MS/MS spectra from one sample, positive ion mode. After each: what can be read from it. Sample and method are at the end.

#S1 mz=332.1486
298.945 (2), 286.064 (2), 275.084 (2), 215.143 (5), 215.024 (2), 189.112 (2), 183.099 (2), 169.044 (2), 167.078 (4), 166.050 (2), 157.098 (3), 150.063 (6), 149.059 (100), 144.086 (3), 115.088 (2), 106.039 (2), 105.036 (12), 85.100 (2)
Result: [M+NH4]+ of C18H18O5, probably Diethylene glycol dibenzoate, O=C(OCCOCCOC(=O)c1ccccc1)c1ccccc1. A better scan would help confirm this. RT = 0.9 min.
Ranked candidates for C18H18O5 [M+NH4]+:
Diethylene glycol dibenzoate, O=C(OCCOCCOC(=O)c1ccccc1)c1ccccc1 0.73
not listed 0.27
Peak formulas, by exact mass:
215.143: C15H19O+ loss of C3H3NO4
149.059: C9H9O2+ (*CCOC(=O)c1ccccc1)

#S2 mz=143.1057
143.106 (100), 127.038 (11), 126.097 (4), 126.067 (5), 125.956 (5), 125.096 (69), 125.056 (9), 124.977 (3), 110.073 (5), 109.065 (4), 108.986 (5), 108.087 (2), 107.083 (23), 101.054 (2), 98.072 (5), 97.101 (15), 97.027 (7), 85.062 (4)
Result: C8H15O2+; most likely C8H14O2 as [M+H]+. No structure assigned. Class: Lactones. A better scan would help confirm this. RT = 0.8 min.
Ranked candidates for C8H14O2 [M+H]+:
CCCC1CCCC(=O)O1 0.31
gamma-Octanolactone, CCCCC1CCC(=O)O1 0.10
not listed 0.59
Peak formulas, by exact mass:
143.106: C8H15O2+ (precursor)
125.096: C8H13O+ loss of H2O
109.065: C7H9O+ loss of CH6O
97.101: C7H13+ loss of CH2O2

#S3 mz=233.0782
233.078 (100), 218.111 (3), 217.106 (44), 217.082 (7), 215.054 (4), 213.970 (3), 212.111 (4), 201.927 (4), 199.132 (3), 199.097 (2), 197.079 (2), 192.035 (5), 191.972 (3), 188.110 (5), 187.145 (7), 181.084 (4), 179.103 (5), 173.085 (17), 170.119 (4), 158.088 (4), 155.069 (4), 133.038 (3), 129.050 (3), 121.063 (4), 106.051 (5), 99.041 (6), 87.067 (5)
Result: Best ion formula, uncertain: C11H14NaO4+. The call may need more than this one scan. RT = 0.8 min

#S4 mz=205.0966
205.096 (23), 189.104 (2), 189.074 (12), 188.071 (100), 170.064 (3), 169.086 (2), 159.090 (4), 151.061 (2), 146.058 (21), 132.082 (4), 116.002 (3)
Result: [M+H]+ of C11H12N2O2, probably Tryptophan, NC(Cc1c[nH]c2ccccc12)C(=O)O. Class: Indoles and derivatives. A better scan would help confirm this. RT = 0.8 min.
Ranked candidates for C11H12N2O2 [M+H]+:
Tryptophan, NC(Cc1c[nH]c2ccccc12)C(=O)O 0.72
not listed 0.28
Peak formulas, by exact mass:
205.096: C11H13N2O2+ (precursor)
188.071: C11H10NO2+ loss of NH3

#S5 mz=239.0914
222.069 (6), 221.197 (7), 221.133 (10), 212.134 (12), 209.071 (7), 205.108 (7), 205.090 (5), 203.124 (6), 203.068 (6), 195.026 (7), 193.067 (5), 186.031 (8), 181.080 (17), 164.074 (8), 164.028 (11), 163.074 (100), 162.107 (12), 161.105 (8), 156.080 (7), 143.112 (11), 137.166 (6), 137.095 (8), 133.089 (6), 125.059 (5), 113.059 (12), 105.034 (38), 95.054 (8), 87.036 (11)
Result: Formula candidates: C13H11N4O+, score 0.51; C12H15O5+, score 0.48. If right, neutral C13H10N4O, [M+H]+. If C13H11N4O+: fragment formulas: 156.080 C11H10N+, 105.034 C7H5O+. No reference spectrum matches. RT = 0.9 min

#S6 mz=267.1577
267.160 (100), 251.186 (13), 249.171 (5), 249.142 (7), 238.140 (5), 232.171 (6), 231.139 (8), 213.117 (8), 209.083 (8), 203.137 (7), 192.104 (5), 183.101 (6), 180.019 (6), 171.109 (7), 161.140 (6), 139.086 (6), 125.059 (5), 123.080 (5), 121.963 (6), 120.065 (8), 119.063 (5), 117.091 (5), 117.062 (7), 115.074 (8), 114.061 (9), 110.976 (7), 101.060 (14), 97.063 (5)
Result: Best ion formula, uncertain: C15H23O4+. A better scan would help confirm this. RT = 0.9 min

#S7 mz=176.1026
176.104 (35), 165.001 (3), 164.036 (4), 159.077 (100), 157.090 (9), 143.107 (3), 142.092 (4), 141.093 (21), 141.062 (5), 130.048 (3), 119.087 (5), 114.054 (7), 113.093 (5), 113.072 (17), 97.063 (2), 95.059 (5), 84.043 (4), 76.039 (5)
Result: [M+H]+ of C6H13N3O3; a weak lead is Citrulline, NC(=O)NCCCC(N)C(=O)O or something close to it. Class: Carboxylic acids and derivatives. RT = 0.8 min.
Ranked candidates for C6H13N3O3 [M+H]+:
Citrulline, NC(=O)NCCCC(N)C(=O)O 0.44
not listed 0.56
Peak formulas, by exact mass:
176.104: C6H14N3O3+ (precursor)
159.077: C6H11N2O3+ loss of NH3
114.054: C5H8NO2+ loss of CH6N2O
113.072: C5H9N2O+ loss of CH5NO2
95.059: C5H7N2+ loss of CH7NO3
76.039: C2H6NO2+ loss of C4H8N2O

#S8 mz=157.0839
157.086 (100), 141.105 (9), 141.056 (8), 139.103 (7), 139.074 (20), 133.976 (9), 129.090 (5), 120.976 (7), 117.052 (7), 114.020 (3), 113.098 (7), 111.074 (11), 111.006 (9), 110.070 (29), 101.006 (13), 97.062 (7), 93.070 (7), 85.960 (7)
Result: Precursor loses H2O to 139.074, CO to 129.090, C2H4O2 to 97.062. By mass alone: 93.070 C7H9+. No confident formula. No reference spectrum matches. RT = 0.8 min

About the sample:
Source given for the study: Homo sapiens
MS platform: maXis
Preparation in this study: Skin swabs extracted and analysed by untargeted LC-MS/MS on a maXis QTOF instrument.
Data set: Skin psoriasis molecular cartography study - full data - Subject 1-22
